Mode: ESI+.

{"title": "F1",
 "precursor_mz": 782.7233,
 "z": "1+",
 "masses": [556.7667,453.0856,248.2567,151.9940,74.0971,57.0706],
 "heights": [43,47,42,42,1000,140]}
Tentative composition C48H96NO6+. Estimated probability 0.89. It comes off at 795 s.
Annotated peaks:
57.0706 C4H9+

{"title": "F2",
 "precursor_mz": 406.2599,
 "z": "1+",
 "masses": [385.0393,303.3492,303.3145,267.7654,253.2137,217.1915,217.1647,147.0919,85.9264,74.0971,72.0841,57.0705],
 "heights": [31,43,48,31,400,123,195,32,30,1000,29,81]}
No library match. No formula scored well. Low-mass fragments fit 74.0971 C4H12N+, 57.0705 C4H9+. It comes off at 800 s.

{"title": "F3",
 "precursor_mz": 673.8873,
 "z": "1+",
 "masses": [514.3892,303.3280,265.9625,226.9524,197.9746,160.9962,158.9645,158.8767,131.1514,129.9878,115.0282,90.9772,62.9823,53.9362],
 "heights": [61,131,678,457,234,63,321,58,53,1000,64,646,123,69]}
Reads as inorganic or metal-containing ion. Estimated probability 0.80. It comes off at 822 s.

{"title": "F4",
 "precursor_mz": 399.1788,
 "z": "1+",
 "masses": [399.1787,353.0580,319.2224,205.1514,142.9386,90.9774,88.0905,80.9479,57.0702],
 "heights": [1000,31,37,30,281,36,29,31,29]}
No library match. No formula scored well. Mass differences fit SO3 to 319.2224. Low-mass fragments fit 57.0702 C4H9+. It comes off at 824 s.

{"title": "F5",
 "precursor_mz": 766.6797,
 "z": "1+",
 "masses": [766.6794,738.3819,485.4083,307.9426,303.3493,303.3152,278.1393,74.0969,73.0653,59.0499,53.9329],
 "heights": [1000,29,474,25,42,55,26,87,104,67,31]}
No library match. No formula scored well. Low-mass fragments fit 74.0969 C4H12N+, 73.0653 C4H9O+. It comes off at 833 s.

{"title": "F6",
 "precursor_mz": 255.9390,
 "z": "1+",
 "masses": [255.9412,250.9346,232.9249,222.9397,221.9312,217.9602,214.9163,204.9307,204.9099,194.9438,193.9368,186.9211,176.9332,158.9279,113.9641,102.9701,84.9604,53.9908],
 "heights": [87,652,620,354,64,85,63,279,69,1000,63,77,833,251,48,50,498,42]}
Reads as inorganic or metal-containing ion. Estimated probability 0.80. It comes off at 839 s.

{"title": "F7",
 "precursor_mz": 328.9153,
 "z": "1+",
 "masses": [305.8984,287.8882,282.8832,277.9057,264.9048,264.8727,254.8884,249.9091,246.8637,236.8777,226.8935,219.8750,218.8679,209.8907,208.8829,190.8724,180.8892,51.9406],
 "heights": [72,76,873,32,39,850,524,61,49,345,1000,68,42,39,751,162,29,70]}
Reads as inorganic or metal-containing ion. Estimated probability 0.80. It comes off at 841 s.

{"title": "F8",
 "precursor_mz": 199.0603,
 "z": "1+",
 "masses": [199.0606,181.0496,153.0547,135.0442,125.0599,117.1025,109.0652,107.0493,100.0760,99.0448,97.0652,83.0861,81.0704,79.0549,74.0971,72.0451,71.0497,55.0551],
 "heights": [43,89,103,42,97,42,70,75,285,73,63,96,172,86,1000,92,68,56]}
Ion formula C9H11O5+; adduct and structure open. Some main peaks are unassigned, so the spectrum may be mixed. It comes off at 847 s.

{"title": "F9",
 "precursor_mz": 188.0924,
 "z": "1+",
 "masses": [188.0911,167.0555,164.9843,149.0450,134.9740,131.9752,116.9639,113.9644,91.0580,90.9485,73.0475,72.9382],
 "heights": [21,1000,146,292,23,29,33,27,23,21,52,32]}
Reads as siloxane background ion. Estimated probability 0.95. It comes off at 888 s.

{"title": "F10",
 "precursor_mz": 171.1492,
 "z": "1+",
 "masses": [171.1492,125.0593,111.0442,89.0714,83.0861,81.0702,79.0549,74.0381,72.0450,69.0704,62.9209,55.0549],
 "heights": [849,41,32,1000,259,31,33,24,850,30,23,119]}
C9H19N2O+; most likely C9H18N2O as [M+H]+. No structure assigned. Estimated probability 0.90. It comes off at 909 s.
Ranked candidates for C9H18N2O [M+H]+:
3-Cyclohexyl-1,1-dimethylurea, CN(C)C(=O)NC1CCCCC1, p=0.19
not listed, p=0.81
Annotated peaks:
55.0549 C4H7+
72.0450 C3H6NO+ (C6H13N lost)
83.0861 C6H11+ (C3H8N2O lost)
89.0714 C3H9N2O+ (C6H10 lost)
171.1492 C9H19N2O+ precursor

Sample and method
Source given for the study: environmental samples
Mass spectrometer: Q Exactive
Study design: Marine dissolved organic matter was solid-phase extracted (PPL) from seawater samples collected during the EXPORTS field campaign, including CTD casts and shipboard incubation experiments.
Method: LC-MS/MS positive mode, Q Exactive
Material: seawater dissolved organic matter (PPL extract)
Setting: CTD cast seawater
Study: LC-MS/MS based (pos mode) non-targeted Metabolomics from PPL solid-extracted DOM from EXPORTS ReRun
Keywords: dom, EXPORTS, Marine Metabolomics
Repository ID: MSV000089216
